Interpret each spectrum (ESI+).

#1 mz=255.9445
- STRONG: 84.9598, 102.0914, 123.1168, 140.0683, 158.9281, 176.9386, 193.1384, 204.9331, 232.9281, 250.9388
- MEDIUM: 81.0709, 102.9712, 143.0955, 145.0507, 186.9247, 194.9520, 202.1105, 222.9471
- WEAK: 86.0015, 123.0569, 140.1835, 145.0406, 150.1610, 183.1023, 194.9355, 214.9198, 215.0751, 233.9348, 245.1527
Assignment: Likely inorganic or metal-containing ion. (p = 0.80). It comes off at 145 s.

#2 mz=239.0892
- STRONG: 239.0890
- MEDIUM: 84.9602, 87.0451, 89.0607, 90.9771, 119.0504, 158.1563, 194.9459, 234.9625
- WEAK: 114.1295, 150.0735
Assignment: Ion formula C10H16NaO5+; adduct and structure open. This ion alone may not settle the call. It comes off at 140 s.

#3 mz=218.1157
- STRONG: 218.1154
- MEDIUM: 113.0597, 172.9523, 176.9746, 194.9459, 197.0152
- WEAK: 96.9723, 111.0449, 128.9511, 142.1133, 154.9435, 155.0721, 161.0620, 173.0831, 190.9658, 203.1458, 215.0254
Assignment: Tentative composition C11H17NNaO2+. A better scan would help confirm this. It comes off at 146 s.

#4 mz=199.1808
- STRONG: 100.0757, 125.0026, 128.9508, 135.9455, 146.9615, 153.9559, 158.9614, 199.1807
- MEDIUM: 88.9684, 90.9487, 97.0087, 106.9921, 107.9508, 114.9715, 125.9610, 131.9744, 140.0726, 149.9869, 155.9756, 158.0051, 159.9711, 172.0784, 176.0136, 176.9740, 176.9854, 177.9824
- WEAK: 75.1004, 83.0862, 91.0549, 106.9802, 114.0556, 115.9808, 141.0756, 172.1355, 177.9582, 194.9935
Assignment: Tentative composition C11H23N2O+. The call may need more than this one scan. Some main peaks are unassigned, so the spectrum may be mixed. It comes off at 145 s.

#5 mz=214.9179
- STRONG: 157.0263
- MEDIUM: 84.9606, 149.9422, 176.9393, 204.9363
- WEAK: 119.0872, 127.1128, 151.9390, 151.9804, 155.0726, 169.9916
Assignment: Likely inorganic or metal-containing ion. (p = 0.80). It comes off at 146 s.

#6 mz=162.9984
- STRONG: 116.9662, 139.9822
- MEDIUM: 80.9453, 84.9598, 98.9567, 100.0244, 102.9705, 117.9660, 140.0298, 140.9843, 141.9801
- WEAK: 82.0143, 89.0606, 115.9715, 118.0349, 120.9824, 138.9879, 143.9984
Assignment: Likely inorganic or metal-containing ion. (p = 0.80). It comes off at 139 s.

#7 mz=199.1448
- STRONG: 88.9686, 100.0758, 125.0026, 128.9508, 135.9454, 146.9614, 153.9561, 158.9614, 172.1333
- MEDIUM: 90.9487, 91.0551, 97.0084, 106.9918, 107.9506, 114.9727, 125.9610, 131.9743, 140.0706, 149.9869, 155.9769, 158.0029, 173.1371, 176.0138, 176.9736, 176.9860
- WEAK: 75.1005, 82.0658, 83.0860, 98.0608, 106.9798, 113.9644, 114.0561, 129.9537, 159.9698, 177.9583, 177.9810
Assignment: Tentative composition C10H19N2O2+. This ion alone may not settle the call. Some main peaks are unassigned, so the spectrum may be mixed. It comes off at 141 s.

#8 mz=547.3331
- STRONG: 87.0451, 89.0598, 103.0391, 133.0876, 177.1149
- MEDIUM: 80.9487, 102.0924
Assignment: Likely dodecaethylene glycol, OCCOCCOCCOCCOCCOCCOCCOCCOCCOCCOCCOCCO (C24H50O13, [M+H]+). (p = 0.81). It comes off at 144 s.
Ranked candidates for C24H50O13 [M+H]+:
dodecaethylene glycol, OCCOCCOCCOCCOCCOCCOCCOCCOCCOCCOCCOCCO (0.81)
other (0.19)
Annotated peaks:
103.0391 = C4H7O3+
89.0598 = C4H9O2+ from *CCOCCO
87.0451 = C4H7O2+

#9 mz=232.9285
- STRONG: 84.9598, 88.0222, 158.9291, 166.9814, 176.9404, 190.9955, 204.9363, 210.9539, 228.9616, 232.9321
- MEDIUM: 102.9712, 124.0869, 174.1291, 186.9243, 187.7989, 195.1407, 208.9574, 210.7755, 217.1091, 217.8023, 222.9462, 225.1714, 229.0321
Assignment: Likely inorganic or metal-containing ion. (p = 0.80). It comes off at 137 s.

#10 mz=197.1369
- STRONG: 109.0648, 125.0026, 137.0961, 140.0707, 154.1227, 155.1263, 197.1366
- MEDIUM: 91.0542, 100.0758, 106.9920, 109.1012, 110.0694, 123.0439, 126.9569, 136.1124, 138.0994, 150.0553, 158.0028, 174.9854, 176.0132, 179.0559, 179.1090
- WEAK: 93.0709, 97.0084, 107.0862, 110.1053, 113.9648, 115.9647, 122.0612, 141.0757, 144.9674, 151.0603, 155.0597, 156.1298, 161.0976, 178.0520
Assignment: Ion formula C11H18NO2+; adduct and structure open. What was isolated is the M+1 isotope of that ion. (p = 0.94). It comes off at 146 s.

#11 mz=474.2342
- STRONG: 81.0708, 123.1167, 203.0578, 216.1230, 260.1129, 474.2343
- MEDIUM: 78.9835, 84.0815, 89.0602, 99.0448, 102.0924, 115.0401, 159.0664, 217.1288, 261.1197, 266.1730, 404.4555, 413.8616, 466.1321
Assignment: Tentative composition C22H36NO10+. (p = 0.70). It comes off at 140 s.
Annotated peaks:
474.2343 = C22H36NO10+ precursor
260.1129 = C11H18NO6+
216.1230 = C10H18NO4+
203.0578 = C11H9NO3+•
123.1167 = C9H15+
99.0448 = C5H7O2+
89.0602 = C4H9O2+
84.0815 = C5H10N+
81.0708 = C6H9+

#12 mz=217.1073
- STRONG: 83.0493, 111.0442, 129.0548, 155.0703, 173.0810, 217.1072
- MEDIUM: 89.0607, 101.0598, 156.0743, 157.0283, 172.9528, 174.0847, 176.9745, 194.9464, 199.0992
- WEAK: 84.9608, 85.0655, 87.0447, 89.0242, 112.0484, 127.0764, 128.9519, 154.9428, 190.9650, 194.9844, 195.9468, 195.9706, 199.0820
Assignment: Tentatively Lactone G (AA-DEG), O=C1CCCCC(=O)OCCOCCO1 (C10H16O5, [M+H]+). (p = 0.62). It comes off at 141 s.
Ranked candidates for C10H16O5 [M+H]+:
Lactone G (AA-DEG), O=C1CCCCC(=O)OCCOCCO1 (0.62)
other (0.38)
Annotated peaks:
217.1072 = C10H17O5+ precursor
173.0810 = C8H13O4+ (loss of C2H4O)
155.0703 = C8H11O3+ (loss of C2H6O2)
129.0548 = C6H9O3+ (loss of C4H8O2)
111.0442 = C6H7O2+
101.0598 = C5H9O2+
89.0607 = C4H9O2+
83.0493 = C5H7O+

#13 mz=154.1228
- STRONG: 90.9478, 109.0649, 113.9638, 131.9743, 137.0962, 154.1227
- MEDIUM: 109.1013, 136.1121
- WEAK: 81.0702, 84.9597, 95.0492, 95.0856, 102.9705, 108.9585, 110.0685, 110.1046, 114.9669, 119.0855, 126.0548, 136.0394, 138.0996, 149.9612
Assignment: Tentative composition C9H16NO+. Some main peaks are unassigned, so the spectrum may be mixed. It comes off at 144 s.

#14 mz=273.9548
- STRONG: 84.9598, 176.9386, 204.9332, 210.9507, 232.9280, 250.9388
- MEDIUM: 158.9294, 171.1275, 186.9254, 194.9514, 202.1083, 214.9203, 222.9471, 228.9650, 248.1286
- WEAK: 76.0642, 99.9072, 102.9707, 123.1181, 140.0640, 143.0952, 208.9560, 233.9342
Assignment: Likely inorganic or metal-containing ion. (p = 0.80). It comes off at 147 s.

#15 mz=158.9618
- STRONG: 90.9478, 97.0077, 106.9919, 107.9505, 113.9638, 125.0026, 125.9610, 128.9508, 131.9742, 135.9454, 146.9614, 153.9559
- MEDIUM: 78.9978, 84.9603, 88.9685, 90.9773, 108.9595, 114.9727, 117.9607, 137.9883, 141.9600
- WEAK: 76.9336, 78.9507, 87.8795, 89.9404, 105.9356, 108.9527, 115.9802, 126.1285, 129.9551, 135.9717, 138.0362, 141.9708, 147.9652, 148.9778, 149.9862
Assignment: Likely inorganic or metal-containing ion. (p = 0.80). It comes off at 148 s.

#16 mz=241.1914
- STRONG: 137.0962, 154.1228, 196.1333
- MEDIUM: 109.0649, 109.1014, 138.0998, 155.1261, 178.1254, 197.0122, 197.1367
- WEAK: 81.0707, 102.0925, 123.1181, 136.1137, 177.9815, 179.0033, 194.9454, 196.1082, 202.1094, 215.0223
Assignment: Ion C13H25N2O2+, likely [M+H]+ of C13H24N2O2; structure open. (p = 0.81). It comes off at 143 s.
Annotated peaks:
196.1333 = C11H18NO2+ (loss of C2H7N)
154.1228 = C9H16NO+ (loss of C4H9NO)
137.0962 = C9H13O+
109.1014 = C8H13+
109.0649 = C7H9O+

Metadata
Species: Zea mays with Bacillus subtilis
Instrument: Q-Exactive
Preparation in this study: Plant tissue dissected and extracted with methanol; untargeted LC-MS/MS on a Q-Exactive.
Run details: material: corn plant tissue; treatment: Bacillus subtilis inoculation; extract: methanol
Project: Corn-Bacillus Interaction V
